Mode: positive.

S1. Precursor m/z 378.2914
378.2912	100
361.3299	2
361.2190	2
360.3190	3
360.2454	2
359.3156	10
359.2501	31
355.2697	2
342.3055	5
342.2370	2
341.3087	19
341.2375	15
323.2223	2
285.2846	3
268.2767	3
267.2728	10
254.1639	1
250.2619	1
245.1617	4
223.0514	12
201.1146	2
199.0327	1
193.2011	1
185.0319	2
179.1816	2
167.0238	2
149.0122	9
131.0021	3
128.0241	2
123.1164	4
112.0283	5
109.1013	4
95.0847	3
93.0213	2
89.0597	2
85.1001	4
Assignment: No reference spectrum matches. Formula: undetermined. By mass alone: 109.1013 C8H13+, 89.0597 C4H9O2+, 85.1001 C6H13+. tR 10.4 min.

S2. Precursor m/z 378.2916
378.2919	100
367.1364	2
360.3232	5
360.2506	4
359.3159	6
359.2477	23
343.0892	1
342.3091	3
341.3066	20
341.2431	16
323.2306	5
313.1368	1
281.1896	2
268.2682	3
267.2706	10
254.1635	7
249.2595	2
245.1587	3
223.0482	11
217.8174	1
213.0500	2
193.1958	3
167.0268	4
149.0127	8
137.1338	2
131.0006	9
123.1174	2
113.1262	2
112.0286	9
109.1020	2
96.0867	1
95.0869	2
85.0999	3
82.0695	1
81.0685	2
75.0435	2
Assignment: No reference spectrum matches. Formula: undetermined. By mass alone: 123.1174 C9H15+, 109.1020 C8H13+, 85.0999 C6H13+, 75.0435 C3H7O2+. tR 10.4 min.

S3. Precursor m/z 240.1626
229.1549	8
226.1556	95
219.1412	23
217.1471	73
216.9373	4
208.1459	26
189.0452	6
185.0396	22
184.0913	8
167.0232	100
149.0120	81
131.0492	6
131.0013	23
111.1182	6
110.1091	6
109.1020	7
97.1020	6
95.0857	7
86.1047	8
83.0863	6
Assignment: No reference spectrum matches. Formula: undetermined. tR 10.4 min.

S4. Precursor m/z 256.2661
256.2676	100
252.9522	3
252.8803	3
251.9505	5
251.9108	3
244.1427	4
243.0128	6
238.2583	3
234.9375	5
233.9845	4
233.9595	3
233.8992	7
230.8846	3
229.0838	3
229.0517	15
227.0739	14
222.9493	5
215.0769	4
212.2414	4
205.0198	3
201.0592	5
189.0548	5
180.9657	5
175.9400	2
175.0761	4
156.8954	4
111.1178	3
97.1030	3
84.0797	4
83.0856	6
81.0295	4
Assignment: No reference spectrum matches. Formula: undetermined. By mass alone: 111.1178 C8H15+. tR 10.5 min.

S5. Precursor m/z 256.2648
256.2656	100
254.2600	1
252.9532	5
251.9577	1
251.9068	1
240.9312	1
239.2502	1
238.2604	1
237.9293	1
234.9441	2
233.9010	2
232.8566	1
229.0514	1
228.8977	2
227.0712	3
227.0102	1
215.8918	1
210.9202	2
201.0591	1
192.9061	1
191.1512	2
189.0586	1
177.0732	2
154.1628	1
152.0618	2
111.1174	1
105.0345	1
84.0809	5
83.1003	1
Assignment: Tentative composition C16H34NO+. A better scan would help confirm this. tR 10.5 min.

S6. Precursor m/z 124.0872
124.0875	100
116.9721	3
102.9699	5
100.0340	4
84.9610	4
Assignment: Tentative composition C6H10N3+. tR 10.5 min.

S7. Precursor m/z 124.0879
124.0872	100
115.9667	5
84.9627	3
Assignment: Tentative composition C6H10N3+. tR 10.5 min.

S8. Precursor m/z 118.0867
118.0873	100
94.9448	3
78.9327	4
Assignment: Ion formula C5H12NO2+; adduct and structure open. A better scan would help confirm this. tR 10.6 min.

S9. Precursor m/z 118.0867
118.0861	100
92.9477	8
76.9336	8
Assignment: Tentative composition C5H12NO2+. tR 10.6 min.

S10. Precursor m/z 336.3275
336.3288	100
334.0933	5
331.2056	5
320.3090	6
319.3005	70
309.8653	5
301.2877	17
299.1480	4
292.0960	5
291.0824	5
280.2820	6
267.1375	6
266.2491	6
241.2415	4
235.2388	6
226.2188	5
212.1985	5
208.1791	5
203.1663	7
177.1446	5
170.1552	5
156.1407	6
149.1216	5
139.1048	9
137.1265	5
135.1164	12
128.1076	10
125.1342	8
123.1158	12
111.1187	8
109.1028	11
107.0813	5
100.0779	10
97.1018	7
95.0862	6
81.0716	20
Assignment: Tentative composition C22H42NO+. tR 10.6 min.
Peak formulas, by exact mass: m/z 336.3288 C22H42NO+ (precursor) | m/z 319.3005 C22H39O+ | m/z 301.2877 C22H37+ | m/z 266.2491 C17H32NO+ | m/z 170.1552 C10H20NO+ | m/z 135.1164 C10H15+ | m/z 128.1076 C7H14NO+ | m/z 123.1158 C9H15+ | m/z 97.1018 C7H13+ | m/z 95.0862 C7H11+

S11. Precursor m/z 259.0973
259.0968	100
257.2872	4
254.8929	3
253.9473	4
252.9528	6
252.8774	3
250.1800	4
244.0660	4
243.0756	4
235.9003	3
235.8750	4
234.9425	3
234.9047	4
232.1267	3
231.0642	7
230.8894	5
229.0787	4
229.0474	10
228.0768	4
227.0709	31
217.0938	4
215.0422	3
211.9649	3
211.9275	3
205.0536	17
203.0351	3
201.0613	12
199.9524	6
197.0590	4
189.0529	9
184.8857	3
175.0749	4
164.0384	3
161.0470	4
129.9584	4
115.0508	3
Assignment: Tentative composition C15H15O4+. tR 10.7 min.

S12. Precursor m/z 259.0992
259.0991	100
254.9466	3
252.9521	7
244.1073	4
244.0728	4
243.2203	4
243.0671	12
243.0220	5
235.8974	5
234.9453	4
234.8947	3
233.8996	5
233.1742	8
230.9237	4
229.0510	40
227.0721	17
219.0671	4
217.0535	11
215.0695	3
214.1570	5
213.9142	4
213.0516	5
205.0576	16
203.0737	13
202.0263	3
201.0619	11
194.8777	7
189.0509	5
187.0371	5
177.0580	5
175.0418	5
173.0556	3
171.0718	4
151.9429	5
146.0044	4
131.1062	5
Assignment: Tentative composition C13H12FN4O+. tR 10.7 min.

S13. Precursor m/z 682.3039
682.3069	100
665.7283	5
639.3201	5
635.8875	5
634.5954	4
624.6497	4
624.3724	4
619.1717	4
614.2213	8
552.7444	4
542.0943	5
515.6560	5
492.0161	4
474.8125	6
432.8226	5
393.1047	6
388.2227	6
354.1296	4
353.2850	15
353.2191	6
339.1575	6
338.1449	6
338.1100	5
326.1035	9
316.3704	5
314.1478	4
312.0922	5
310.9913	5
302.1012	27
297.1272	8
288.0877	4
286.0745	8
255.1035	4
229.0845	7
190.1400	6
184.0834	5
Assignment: Tentative composition C40H44NO9+. A better scan would help confirm this. tR 10.8 min.

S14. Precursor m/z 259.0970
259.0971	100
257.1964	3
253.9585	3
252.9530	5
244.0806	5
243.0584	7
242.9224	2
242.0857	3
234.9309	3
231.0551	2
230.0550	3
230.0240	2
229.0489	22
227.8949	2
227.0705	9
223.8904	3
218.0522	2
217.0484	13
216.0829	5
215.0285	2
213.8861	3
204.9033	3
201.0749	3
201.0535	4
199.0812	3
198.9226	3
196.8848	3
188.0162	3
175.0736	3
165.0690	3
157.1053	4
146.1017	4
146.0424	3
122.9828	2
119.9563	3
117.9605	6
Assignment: Ion formula C15H15O4+; adduct and structure open. tR 10.9 min.

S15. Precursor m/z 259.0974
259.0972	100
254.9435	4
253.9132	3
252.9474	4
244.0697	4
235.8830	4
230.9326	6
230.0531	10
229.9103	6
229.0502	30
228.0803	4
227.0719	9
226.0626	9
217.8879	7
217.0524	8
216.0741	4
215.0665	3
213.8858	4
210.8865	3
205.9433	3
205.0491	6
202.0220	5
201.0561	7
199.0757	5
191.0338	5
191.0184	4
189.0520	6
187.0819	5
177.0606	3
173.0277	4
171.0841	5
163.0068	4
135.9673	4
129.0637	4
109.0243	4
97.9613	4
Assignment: Ion formula C15H15O4+; adduct and structure open. tR 10.9 min.

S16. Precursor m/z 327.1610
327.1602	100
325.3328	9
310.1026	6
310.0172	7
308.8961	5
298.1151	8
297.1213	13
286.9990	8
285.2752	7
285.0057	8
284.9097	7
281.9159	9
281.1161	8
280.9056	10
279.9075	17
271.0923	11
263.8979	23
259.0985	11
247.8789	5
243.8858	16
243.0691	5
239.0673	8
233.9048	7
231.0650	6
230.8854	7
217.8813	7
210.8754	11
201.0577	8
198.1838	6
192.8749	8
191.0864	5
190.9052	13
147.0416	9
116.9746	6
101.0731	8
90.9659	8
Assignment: Tentative composition C20H23O4+. A better scan would help confirm this. tR 10.9 min.

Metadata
Species: Citrus sinensis
MS platform: maXis 4G
Preparation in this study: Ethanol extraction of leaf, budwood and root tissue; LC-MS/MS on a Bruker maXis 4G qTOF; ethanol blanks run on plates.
This injection: extract: ethanol; strain: Hamlin scion; setting: orchard grove; disease rating: 3.5; genotype: rootstock Swingle; health: Sick; material: Budwood
Study: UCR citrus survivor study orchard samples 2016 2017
